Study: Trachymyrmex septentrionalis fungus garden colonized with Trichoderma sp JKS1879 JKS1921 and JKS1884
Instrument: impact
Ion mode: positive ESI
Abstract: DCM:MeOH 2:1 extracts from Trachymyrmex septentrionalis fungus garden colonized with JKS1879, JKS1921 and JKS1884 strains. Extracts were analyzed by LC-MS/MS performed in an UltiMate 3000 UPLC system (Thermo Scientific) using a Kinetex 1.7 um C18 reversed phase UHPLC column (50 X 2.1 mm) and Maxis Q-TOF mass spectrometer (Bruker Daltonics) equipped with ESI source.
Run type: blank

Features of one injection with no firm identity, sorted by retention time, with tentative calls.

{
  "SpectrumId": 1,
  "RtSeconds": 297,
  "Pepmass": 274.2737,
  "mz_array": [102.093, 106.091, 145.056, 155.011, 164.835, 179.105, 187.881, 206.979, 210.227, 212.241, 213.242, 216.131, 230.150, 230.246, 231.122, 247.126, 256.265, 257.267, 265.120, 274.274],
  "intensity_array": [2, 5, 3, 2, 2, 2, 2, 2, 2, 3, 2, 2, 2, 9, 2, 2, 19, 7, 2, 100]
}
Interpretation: Precursor loses H2O to 256.265. Ion formula probably C16H36NO2+. This scan alone may not settle the call.

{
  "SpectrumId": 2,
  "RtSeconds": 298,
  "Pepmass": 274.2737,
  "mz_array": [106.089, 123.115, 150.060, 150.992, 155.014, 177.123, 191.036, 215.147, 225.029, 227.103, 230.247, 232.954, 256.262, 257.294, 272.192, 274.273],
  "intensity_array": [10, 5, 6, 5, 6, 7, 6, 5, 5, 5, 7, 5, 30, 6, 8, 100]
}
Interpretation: Ion C16H36NO2+, likely [M+H]+ of C16H35NO2; structure open.

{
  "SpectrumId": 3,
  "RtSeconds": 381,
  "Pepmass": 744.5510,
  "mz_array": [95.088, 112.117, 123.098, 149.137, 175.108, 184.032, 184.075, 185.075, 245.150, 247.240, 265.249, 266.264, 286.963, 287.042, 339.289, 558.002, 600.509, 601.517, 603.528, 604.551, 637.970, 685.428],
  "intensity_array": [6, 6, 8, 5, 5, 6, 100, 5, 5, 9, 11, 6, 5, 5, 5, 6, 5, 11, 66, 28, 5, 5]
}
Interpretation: Ion formula probably C41H79NO8P+. Likely class: Glycerophospholipids. Estimated probability 0.84.

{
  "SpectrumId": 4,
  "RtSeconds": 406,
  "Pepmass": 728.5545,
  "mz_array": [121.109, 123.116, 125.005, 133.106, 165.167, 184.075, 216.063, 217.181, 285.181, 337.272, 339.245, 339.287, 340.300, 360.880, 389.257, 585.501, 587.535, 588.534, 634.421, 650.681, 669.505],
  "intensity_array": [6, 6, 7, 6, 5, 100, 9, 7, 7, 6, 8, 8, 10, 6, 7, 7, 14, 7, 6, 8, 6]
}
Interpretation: Ion formula probably C41H79NO7P+. Estimated probability 0.58.

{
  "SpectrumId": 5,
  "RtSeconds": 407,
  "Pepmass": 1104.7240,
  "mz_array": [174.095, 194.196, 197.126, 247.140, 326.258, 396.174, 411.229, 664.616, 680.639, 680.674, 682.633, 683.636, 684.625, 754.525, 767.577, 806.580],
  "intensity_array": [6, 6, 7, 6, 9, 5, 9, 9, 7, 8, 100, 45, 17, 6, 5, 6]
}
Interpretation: Tentatively MIPC-D (C24), CCCCCCCCCCCCCCCCCCCCCC(O)C(O)C(=O)NC(COP(=O)(O)OC1C(O)C(O)C(O)C(O)C1OC1OC(CO)C(O)C(O)C1O)C(O)C(O)CCCCCCCCCCCCCC or a related isomer (C54H106NO19P, [M+H]+). This scan alone may not settle the call. Estimated probability 0.51.
Structure candidates for C54H106NO19P [M+H]+, most likely first: MIPC-D (C24), CCCCCCCCCCCCCCCCCCCCCC(O)C(O)C(=O)NC(COP(=O)(O)OC1C(O)C(O)C(O)C(O)C1OC1OC(CO)C(O)C(O)C1O)C(O)C(O)CCCCCCCCCCCCCC, p=0.15; not listed, p=0.85

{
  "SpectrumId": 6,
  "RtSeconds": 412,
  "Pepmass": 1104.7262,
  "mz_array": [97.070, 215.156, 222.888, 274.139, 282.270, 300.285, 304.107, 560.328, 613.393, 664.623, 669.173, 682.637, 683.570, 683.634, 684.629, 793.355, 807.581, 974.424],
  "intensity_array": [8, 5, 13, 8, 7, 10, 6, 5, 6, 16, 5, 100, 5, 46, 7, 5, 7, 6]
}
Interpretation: Tentatively MIPC-D (C24), CCCCCCCCCCCCCCCCCCCCCC(O)C(O)C(=O)NC(COP(=O)(O)OC1C(O)C(O)C(O)C(O)C1OC1OC(CO)C(O)C(O)C1O)C(O)C(O)CCCCCCCCCCCCCC or a related isomer (C54H106NO19P, [M+H]+). Estimated probability 0.52.
Structure candidates for C54H106NO19P [M+H]+, most likely first: MIPC-D (C24), CCCCCCCCCCCCCCCCCCCCCC(O)C(O)C(=O)NC(COP(=O)(O)OC1C(O)C(O)C(O)C(O)C1OC1OC(CO)C(O)C(O)C1O)C(O)C(O)CCCCCCCCCCCCCC, p=0.20; not listed, p=0.80

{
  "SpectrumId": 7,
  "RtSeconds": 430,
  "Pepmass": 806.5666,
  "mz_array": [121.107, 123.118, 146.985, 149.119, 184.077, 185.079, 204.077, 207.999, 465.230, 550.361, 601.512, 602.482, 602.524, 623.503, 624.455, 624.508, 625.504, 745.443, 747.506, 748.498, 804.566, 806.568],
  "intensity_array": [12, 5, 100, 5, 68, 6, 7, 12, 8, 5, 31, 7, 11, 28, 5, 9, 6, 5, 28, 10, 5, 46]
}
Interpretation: Ion C46H81NO8P+, likely [M+H]+ of C46H80NO8P; structure open. Likely class: Glycerophospholipids. Estimated probability 0.78.

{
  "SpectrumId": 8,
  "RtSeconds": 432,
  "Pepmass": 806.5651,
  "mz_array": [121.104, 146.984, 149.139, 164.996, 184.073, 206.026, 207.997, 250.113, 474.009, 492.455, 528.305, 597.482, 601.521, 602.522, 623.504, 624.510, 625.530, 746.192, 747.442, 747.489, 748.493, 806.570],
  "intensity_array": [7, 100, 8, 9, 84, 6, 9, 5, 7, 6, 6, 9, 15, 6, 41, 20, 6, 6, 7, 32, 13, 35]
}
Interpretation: Ion formula probably C44H82NNaO8P+. Likely class: Glycerophospholipids. Estimated probability 0.74.

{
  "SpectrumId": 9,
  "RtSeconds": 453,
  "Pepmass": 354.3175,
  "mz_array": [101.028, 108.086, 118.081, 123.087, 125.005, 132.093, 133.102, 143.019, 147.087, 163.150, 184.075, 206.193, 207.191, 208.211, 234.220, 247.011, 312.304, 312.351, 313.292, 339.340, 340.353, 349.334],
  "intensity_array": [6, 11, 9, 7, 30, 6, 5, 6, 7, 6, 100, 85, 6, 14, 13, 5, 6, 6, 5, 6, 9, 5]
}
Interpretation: Low-mass fragments fit 163.150 C12H19+, 133.102 C10H13+.

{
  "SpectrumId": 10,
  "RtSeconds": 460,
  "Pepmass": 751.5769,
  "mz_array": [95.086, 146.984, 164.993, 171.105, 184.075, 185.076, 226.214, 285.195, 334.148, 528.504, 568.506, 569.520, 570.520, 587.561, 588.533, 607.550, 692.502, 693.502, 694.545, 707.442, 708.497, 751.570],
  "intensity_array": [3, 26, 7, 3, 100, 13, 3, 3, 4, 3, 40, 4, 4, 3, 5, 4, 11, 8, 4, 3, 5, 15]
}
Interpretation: Ion formula probably C41H81N2NaO6P+. This scan alone may not settle the call. Estimated probability 0.79.

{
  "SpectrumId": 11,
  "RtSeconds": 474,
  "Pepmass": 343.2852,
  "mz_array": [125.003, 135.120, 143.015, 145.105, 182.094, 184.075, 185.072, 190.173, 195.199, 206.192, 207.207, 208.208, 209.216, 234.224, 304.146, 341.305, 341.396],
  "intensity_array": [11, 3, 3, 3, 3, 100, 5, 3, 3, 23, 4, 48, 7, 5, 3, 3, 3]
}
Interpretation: Formula candidates: C21H35N4+, score 0.20.

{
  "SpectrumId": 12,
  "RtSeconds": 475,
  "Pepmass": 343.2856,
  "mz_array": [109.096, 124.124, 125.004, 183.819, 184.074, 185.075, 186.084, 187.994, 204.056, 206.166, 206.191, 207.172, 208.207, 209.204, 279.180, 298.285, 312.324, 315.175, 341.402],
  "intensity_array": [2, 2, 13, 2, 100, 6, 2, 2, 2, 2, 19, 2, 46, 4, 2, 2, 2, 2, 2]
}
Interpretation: Formula candidates: C21H35N4+, score 0.20.

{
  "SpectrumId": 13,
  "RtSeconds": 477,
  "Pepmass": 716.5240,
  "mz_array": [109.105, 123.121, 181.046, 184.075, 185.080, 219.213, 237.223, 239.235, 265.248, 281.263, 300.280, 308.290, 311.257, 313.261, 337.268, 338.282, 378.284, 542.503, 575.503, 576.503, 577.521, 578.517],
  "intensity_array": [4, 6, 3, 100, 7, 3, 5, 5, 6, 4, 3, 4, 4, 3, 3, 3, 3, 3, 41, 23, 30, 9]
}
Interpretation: Ion formula C39H75NO8P+; adduct and structure open. Likely class: Glycerophospholipids. This scan alone may not settle the call. Estimated probability 0.95.

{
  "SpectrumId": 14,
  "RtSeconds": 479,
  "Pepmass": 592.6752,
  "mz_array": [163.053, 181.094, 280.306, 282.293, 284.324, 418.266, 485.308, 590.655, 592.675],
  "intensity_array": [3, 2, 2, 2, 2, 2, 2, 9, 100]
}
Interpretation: Ion formula C41H86N+; adduct and structure open. This scan alone may not settle the call.

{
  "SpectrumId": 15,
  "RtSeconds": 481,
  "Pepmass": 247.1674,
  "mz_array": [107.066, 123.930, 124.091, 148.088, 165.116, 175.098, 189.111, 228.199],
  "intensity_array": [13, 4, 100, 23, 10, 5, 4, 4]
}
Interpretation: Ion formula probably C12H19N6+. The call may need more than this one scan. Some main peaks are unassigned, so the spectrum may be mixed.
